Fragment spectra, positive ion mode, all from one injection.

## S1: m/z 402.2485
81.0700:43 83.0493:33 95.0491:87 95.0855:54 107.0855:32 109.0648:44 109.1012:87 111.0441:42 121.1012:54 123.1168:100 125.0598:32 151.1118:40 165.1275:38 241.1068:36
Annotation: Candidate ion formulas, none certain: C20H36NO7+ (score 0.83, explains 100%). Under C20H36NO7+: fragment formulas: 241.1068 C12H17O5+, 165.1275 C11H17O+, 151.1118 C10H15O+, 125.0598 C7H9O2+, 123.1168 C9H15+, 121.1012 C9H13+, 111.0441 C6H7O2+, 109.1012 C8H13+, 109.0648 C7H9O+, 107.0855 C8H11+, 95.0855 C7H11+, 95.0491 C6H7O+, 83.0493 C5H7O+, 81.0700 C6H9+. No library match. RT = 2.7 min

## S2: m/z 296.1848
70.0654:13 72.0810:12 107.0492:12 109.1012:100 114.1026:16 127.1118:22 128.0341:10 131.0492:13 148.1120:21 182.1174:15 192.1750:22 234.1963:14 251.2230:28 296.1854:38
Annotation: Best ion formula, uncertain: C16H26NO4+. RT = 2.7 min.
Peak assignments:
296.1854: precursor
192.1750: C13H22N+ (C3H4O4 lost)
182.1174: C10H16NO2+ (C6H10O2 lost)
148.1120: C10H14N+ (C6H12O4 lost)
131.0492: C9H7O+ (C7H19NO3 lost)
128.0341: C5H6NO3+ (C11H20O lost)
127.1118: C8H15O+ (C8H11NO3 lost)
109.1012: C8H13+ (C8H13NO4 lost)
107.0492: C7H7O+ (C9H19NO3 lost)
72.0810: C4H10N+
70.0654: C4H8N+

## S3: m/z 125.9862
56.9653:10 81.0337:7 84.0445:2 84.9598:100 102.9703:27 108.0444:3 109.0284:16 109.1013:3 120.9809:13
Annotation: Reads as calcium adduct ion (CaC3H4NO2+). RT = 2.7 min

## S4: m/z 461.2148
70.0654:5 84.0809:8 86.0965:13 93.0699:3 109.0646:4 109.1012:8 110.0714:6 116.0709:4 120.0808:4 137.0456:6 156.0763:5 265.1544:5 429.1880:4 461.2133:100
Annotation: Precursor loses CH4O to 429.1880. Fragments with one fitting formula: 156.0763 C6H10N3O2+, 120.0808 C8H10N+, 116.0709 C5H10NO2+, 109.1012 C8H13+, 93.0699 C7H9+, 86.0965 C5H12N+, 84.0809 C5H10N+, 70.0654 C4H8N+. Candidate ion formulas, none certain: C21H29N6O6+ (score 0.38, explains 100%). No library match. RT = 2.7 min

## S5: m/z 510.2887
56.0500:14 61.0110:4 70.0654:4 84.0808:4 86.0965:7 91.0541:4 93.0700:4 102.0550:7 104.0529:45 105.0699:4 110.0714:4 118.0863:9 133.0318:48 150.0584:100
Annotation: Fragments with one fitting formula: 118.0863 C5H12NO2+, 102.0550 C4H8NO2+, 86.0965 C5H12N+, 56.0500 C3H6N+. Candidate ion formulas, none certain: C27H44NO6S+ (score 0.43, explains 97%). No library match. RT = 2.7 min

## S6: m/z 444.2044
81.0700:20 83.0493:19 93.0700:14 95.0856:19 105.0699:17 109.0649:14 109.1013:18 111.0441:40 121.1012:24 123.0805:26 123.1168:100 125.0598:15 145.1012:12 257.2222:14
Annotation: Fragments with one fitting formula: 145.1012 C11H13+, 125.0598 C7H9O2+, 123.1168 C9H15+, 123.0805 C8H11O+, 121.1012 C9H13+, 111.0441 C6H7O2+, 109.1013 C8H13+, 109.0649 C7H9O+, 105.0699 C8H9+, 95.0856 C7H11+, 93.0700 C7H9+, 83.0493 C5H7O+, 81.0700 C6H9+. Candidate ion formulas, none certain: C21H34NO7S+ (score 0.49, explains 96%). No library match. RT = 2.8 min

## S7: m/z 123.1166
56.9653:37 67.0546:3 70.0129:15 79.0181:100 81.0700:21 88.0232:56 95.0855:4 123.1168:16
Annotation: Best ion formula, uncertain: C9H15+. Some main peaks are unassigned, so the spectrum may be mixed. RT = 2.8 min

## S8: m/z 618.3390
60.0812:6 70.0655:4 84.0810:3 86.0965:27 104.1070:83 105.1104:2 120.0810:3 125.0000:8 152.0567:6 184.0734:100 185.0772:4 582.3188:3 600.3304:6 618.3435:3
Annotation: C30H53NO10P+; most likely C30H52NO10P as [M+H]+. No structure assigned. RT = 2.8 min.
Peak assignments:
618.3435: precursor
600.3304: C30H51NO9P+ (H2O lost)
184.0734: C5H15NO4P+
125.0000: C2H6O4P+
104.1070: C5H14NO+
86.0965: C5H12N+
60.0812: C3H10N+

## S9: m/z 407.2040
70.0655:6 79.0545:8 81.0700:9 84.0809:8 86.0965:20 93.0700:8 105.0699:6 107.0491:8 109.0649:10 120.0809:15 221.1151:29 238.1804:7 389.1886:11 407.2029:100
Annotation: Fragments with one fitting formula: 120.0809 C8H10N+, 109.0649 C7H9O+, 107.0491 C7H7O+, 105.0699 C8H9+, 93.0700 C7H9+, 86.0965 C5H12N+, 84.0809 C5H10N+, 81.0700 C6H9+, 79.0545 C6H7+, 70.0655 C4H8N+. No formula scored well. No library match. RT = 2.8 min

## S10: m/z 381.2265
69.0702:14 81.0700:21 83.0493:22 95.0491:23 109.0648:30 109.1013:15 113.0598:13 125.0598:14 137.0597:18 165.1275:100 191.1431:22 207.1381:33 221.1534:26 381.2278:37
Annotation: Fragments with one fitting formula: 165.1275 C11H17O+, 125.0598 C7H9O2+, 113.0598 C6H9O2+, 109.1013 C8H13+, 109.0648 C7H9O+, 95.0491 C6H7O+, 83.0493 C5H7O+, 81.0700 C6H9+, 69.0702 C5H9+. No formula scored well. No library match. RT = 2.8 min

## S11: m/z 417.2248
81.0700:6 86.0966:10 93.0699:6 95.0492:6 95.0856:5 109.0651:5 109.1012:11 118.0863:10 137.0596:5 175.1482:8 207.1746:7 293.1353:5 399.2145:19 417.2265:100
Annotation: Precursor loses H2O to 399.2145. Fragments with one fitting formula: 118.0863 C5H12NO2+, 109.1012 C8H13+, 109.0651 C7H9O+, 95.0856 C7H11+, 95.0492 C6H7O+, 93.0699 C7H9+, 86.0966 C5H12N+, 81.0700 C6H9+. Candidate ion formulas, none certain: C19H33N2O8+ (score 0.09, explains 96%). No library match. RT = 2.8 min

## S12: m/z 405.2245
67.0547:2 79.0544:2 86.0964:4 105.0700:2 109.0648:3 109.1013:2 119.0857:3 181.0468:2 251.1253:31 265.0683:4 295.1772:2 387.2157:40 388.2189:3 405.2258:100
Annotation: C21H34NaO6+; most likely C21H34O6 as [M+Na]+. No structure assigned. RT = 2.8 min.
Peak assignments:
405.2258: precursor
387.2157: C21H32NaO5+ (H2O lost)
265.0683: C11H14NaO6+ (C10H20 lost)
251.1253: C12H20NaO4+ (C9H14O2 lost)
181.0468: C7H10NaO4+
119.0857: C9H11+
109.1013: C8H13+
109.0648: C7H9O+
105.0700: C8H9+
79.0544: C6H7+
67.0547: C5H7+

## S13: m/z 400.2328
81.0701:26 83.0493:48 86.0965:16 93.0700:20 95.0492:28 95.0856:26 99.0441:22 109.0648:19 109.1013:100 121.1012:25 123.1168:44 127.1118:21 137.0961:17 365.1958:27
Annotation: Best ion formula, uncertain: C20H34NO7+. RT = 2.9 min.
Peak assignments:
365.1958: C20H29O6+ (H2O + NH3 lost)
137.0961: C9H13O+
127.1118: C8H15O+
123.1168: C9H15+
121.1012: C9H13+
109.1013: C8H13+
109.0648: C7H9O+
99.0441: C5H7O2+
95.0856: C7H11+
95.0492: C6H7O+
93.0700: C7H9+
83.0493: C5H7O+
81.0701: C6H9+

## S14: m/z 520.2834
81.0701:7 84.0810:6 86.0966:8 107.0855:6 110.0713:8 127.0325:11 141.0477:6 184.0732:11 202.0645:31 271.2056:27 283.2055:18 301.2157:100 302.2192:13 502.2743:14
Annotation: Precursor loses H2O to 502.2743. Fragments with one fitting formula: 107.0855 C8H11+, 86.0966 C5H12N+, 84.0810 C5H10N+, 81.0701 C6H9+. Candidate ion formulas, none certain: C27H42N3O5S+ (score 0.41, explains 100%). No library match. RT = 2.9 min

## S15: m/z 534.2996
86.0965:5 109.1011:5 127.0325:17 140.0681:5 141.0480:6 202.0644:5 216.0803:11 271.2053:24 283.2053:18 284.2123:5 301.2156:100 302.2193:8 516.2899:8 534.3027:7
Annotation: Fragments with one fitting formula: 109.1011 C8H13+. Candidate ion formulas, none certain: C28H44N3O5S+ (score 0.40, explains 96%). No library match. RT = 2.9 min

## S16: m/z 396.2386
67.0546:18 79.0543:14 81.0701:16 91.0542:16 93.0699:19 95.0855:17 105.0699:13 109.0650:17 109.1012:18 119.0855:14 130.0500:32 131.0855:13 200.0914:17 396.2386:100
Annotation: Best ion formula, uncertain: C21H34NO6+. RT = 2.9 min.
Peak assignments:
396.2386: precursor
200.0914: C9H14NO4+ (C12H20O2 lost)
131.0855: C10H11+
119.0855: C9H11+
109.1012: C8H13+
109.0650: C7H9O+
105.0699: C8H9+
95.0855: C7H11+
93.0699: C7H9+
91.0542: C7H7+
81.0701: C6H9+
79.0543: C6H7+
67.0546: C5H7+

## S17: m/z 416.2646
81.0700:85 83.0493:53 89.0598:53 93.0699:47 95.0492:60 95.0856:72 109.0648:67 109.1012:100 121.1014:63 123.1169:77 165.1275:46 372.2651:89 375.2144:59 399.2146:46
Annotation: Fragments with one fitting formula: 165.1275 C11H17O+, 123.1169 C9H15+, 121.1014 C9H13+, 109.1012 C8H13+, 109.0648 C7H9O+, 95.0856 C7H11+, 95.0492 C6H7O+, 93.0699 C7H9+, 89.0598 C4H9O2+, 83.0493 C5H7O+, 81.0700 C6H9+. No formula scored well. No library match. RT = 2.9 min

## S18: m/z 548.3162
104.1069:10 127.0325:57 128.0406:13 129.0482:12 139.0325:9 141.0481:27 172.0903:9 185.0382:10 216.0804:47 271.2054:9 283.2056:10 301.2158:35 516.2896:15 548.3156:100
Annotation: Precursor loses CH4O to 516.2896. Fragments with one fitting formula: 104.1069 C5H14NO+. Candidate ion formulas, none certain: C29H46N3O5S+ (score 0.08, explains 100%). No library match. RT = 2.9 min

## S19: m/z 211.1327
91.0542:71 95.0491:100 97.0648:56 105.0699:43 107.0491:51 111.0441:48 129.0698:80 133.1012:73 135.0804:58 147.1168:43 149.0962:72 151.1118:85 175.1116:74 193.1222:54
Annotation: Precursor loses H2O to 193.1222, 2 H2O to 175.1116, C2H4O2 to 151.1118, CH2O2 + H2O to 147.1168. Fragments with one fitting formula: 151.1118 C10H15O+, 149.0962 C10H13O+, 147.1168 C11H15+, 135.0804 C9H11O+, 133.1012 C10H13+, 111.0441 C6H7O2+, 105.0699 C8H9+, 97.0648 C6H9O+, 95.0491 C6H7O+, 91.0542 C7H7+. No formula scored well. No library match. RT = 3.0 min

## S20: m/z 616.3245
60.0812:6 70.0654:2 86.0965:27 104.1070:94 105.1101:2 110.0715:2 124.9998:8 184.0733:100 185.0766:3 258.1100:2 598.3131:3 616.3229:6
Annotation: Tentatively the lipid LPC 22:6;O3 (C30H50NO10P, [M+H]+). RT = 3.0 min.
Peak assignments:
616.3229: precursor
184.0733: C5H15NO4P+
124.9998: C2H6O4P+
104.1070: C5H14NO+
86.0965: C5H12N+
60.0812: C3H10N+

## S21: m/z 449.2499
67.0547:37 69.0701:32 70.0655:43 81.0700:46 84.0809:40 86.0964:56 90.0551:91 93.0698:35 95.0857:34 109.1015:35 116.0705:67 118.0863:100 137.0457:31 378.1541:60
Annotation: Fragments with one fitting formula: 118.0863 C5H12NO2+, 116.0705 C5H10NO2+, 109.1015 C8H13+, 95.0857 C7H11+, 93.0698 C7H9+, 90.0551 C3H8NO2+, 86.0964 C5H12N+, 84.0809 C5H10N+, 81.0700 C6H9+, 70.0655 C4H8N+, 69.0701 C5H9+, 67.0547 C5H7+. Candidate ion formulas, none certain: C20H37N2O9+ (score 0.09, explains 86%). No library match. RT = 3.0 min

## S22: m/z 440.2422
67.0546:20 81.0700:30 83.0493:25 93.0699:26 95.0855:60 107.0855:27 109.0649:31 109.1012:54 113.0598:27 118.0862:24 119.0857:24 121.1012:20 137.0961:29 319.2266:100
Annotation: Candidate ion formulas, none certain: C26H34NO5+ (score 0.82, explains 100%). Under C26H34NO5+: assigned ions: 319.2266 C20H31O3+, 137.0961 C9H13O+, 121.1012 C9H13+, 119.0857 C9H11+, 118.0862 C5H12NO2+, 113.0598 C6H9O2+, 109.1012 C8H13+, 109.0649 C7H9O+, 107.0855 C8H11+, 95.0855 C7H11+, 93.0699 C7H9+, 83.0493 C5H7O+, 81.0700 C6H9+, 67.0546 C5H7+. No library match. RT = 3.0 min

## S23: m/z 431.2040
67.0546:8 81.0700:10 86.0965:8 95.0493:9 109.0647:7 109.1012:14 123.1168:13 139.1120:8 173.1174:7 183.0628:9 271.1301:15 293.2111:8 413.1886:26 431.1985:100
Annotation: Fragments with one fitting formula: 173.1174 C9H17O3+, 139.1120 C9H15O+, 123.1168 C9H15+, 109.1012 C8H13+, 95.0493 C6H7O+, 86.0965 C5H12N+, 81.0700 C6H9+, 67.0546 C5H7+. No formula scored well. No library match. RT = 3.0 min

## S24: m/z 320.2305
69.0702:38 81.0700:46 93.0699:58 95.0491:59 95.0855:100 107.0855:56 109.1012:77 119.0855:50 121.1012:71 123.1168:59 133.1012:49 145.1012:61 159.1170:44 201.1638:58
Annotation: Fragments with one fitting formula: 123.1168 C9H15+, 121.1012 C9H13+, 119.0855 C9H11+, 109.1012 C8H13+, 107.0855 C8H11+, 95.0855 C7H11+, 95.0491 C6H7O+, 93.0699 C7H9+, 81.0700 C6H9+, 69.0702 C5H9+. No formula scored well. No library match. RT = 3.1 min

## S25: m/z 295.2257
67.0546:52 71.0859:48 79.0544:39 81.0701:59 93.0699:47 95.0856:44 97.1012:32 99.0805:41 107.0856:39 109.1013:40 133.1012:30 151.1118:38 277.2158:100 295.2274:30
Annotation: Precursor loses H2O to 277.2158. Fragments with one fitting formula: 151.1118 C10H15O+, 133.1012 C10H13+, 109.1013 C8H13+, 107.0856 C8H11+, 99.0805 C6H11O+, 97.1012 C7H13+, 95.0856 C7H11+, 93.0699 C7H9+, 81.0701 C6H9+, 79.0544 C6H7+, 71.0859 C5H11+, 67.0546 C5H7+. No formula scored well. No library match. RT = 3.1 min

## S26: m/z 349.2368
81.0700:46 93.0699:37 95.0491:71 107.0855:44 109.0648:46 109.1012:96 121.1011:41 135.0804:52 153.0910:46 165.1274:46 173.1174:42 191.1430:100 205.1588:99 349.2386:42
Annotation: Fragments with one fitting formula: 173.1174 C9H17O3+, 165.1274 C11H17O+, 121.1011 C9H13+, 109.1012 C8H13+, 109.0648 C7H9O+, 107.0855 C8H11+, 95.0491 C6H7O+, 93.0699 C7H9+, 81.0700 C6H9+. No formula scored well. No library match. RT = 3.1 min

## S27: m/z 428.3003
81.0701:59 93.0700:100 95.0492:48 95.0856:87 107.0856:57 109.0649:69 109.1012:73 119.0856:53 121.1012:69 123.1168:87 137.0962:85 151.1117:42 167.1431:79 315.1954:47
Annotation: Best ion formula, uncertain: C23H42NO6+. RT = 3.1 min.
Peak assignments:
315.1954: C20H27O3+ (C3H15NO3 lost)
167.1431: C11H19O+
151.1117: C10H15O+
137.0962: C9H13O+
123.1168: C9H15+
121.1012: C9H13+
119.0856: C9H11+
109.1012: C8H13+
109.0649: C7H9O+
107.0856: C8H11+
95.0856: C7H11+
95.0492: C6H7O+
93.0700: C7H9+
81.0701: C6H9+

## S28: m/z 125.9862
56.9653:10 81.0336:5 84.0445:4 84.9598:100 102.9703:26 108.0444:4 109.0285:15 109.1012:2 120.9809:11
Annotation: Reads as calcium adduct ion (CaC3H4NO2+). RT = 3.1 min

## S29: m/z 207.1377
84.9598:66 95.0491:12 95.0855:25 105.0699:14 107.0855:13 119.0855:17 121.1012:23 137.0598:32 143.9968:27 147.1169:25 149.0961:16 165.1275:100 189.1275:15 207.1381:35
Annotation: C13H19O2+; most likely C13H18O2 as [M+H]+. No structure assigned. RT = 3.2 min.
Peak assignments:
207.1381: precursor
189.1275: C13H17O+ (H2O lost)
165.1275: C11H17O+ (C2H2O lost)
149.0961: C10H13O+ (C3H6O lost)
147.1169: C11H15+ (C2H4O2 lost)
137.0598: C8H9O2+ (C5H10 lost)
121.1012: C9H13+ (C4H6O2 lost)
119.0855: C9H11+ (C4H8O2 lost)
107.0855: C8H11+ (C5H8O2 lost)
105.0699: C8H9+ (C5H10O2 lost)
95.0855: C7H11+ (C6H8O2 lost)
95.0491: C6H7O+ (C7H12O lost)

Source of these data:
Source given for the study: environmental samples
MS platform: Q Exactive
Study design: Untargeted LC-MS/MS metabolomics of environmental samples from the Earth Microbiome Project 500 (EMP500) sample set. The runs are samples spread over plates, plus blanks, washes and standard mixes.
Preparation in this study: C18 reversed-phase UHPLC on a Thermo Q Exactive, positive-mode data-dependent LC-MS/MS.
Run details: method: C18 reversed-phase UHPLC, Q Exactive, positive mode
Data set: EMP 500 Metabolomics
